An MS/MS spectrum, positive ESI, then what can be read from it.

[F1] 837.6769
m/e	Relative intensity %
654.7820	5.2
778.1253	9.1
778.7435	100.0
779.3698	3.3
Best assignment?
Composition C47H95N2NaO6P+; not identified further. A better scan would help confirm this. Much of the strong signal is not assigned to this ion. Observed at 61.8 min.

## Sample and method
Species: Homo sapiens
MS platform: LTQ Orbitrap Velos
This injection: treatment: icMERS-CoV infection; method: lipidomics, positive mode; time: 0 hours; material: Calu-3 2B4 cells
Project: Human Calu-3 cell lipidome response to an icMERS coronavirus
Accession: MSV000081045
